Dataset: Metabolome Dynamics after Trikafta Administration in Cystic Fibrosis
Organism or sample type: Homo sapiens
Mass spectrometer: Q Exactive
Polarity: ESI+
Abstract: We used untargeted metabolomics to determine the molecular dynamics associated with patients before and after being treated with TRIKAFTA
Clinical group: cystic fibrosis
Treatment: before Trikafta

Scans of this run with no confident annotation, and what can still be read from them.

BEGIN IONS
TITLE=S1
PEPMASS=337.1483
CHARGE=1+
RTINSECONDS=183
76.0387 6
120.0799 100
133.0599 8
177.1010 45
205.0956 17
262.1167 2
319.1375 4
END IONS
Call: Tentatively NCC(=O)NC(Cc1ccccc1)C(=O)NCC(=O)NCC(=O)O or a related isomer (C15H20N4O5, [M+H]+). Estimated probability 0.68.
Possible structures for C15H20N4O5 [M+H]+ (probability): NCC(=O)NC(Cc1ccccc1)C(=O)NCC(=O)NCC(=O)O 0.68 | other 0.32

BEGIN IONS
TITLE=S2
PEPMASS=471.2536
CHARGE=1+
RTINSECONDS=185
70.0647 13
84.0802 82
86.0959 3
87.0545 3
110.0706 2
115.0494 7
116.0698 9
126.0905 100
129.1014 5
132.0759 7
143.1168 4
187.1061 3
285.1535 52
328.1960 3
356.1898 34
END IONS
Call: C20H35N6O7+; most likely C20H34N6O7 as [M+H]+. No structure assigned. Likely class: Polypeptides. Estimated probability 0.88.

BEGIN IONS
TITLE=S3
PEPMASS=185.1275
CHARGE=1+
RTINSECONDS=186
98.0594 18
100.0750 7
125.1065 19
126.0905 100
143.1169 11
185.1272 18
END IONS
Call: Likely N-[3-(2-oxopyrrolidin-1-yl)propyl]acetamide, CC(=O)NCCCN1CCCC1=O (C9H16N2O2, [M+H]+). Estimated probability 0.77.
Possible structures for C9H16N2O2 [M+H]+ (probability): N-[3-(2-oxopyrrolidin-1-yl)propyl]acetamide, CC(=O)NCCCN1CCCC1=O 0.77 | other 0.23

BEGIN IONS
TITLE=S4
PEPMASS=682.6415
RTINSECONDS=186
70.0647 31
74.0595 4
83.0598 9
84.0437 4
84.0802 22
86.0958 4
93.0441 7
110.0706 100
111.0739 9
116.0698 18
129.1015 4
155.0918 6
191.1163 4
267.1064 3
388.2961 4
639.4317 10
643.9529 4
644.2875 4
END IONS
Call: Small ions: 116.0698 C5H10NO2+, 93.0441 C5H5N2+, 84.0802 C5H10N+, 83.0598 C4H7N2+, 70.0647 C4H8N+. Commonly read as 84.0802 (lysine or pipecolate immonium), 70.0647 (proline immonium), though other structures fit.

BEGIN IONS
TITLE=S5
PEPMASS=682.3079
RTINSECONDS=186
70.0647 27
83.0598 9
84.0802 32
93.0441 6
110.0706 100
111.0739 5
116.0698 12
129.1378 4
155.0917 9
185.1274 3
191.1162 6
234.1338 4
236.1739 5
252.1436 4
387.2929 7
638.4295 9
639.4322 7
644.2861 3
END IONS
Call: Tentative formulas, best first: C27H48N5O15+ (84% of fragment height). Small ions: 116.0698 C5H10NO2+, 93.0441 C5H5N2+, 84.0802 C5H10N+, 83.0598 C4H7N2+, 70.0647 C4H8N+. Commonly read as 84.0802 (lysine or pipecolate immonium), 70.0647 (proline immonium), though other structures fit.

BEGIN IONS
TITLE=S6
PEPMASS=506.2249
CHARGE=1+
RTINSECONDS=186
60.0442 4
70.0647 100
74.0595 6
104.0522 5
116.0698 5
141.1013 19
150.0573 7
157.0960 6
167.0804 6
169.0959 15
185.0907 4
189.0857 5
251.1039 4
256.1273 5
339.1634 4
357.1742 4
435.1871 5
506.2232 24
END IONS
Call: C20H36N5O8S+; most likely C20H35N5O8S as [M+H]+. No structure assigned. Estimated probability 0.86.
Possible structures for C20H35N5O8S [M+H]+ (probability): CSCCC(NC(=O)C(NC(=O)C(CO)NC(=O)C1CCCN1C(=O)C(C)N)C(C)O)C(=O)O (in silico) 0.19 | other 0.81

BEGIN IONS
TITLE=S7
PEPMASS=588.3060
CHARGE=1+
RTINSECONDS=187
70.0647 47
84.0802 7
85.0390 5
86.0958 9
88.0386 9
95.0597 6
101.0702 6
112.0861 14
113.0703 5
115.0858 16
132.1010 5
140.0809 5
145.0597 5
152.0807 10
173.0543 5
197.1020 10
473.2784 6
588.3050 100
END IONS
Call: Small ions: 152.0807 C7H10N3O+, 115.0858 C5H11N2O+, 112.0861 C5H10N3+, 95.0597 C5H7N2+, 88.0386 C3H6NO2+, 86.0958 C5H12N+, 84.0802 C5H10N+, 70.0647 C4H8N+. Commonly read as 86.0958 (leucine or isoleucine immonium), 84.0802 (lysine or pipecolate immonium), 70.0647 (proline immonium), though other structures fit.

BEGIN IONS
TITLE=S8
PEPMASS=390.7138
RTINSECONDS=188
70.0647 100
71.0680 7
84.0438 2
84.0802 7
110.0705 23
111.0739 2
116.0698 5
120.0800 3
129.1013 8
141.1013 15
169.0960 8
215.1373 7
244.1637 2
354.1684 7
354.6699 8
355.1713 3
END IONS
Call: Small ions: 169.0960 C8H13N2O2+, 141.1013 C7H13N2O+, 129.1013 C6H13N2O+, 116.0698 C5H10NO2+, 84.0802 C5H10N+, 70.0647 C4H8N+. Commonly read as 70.0647 (proline immonium), though other structures fit.
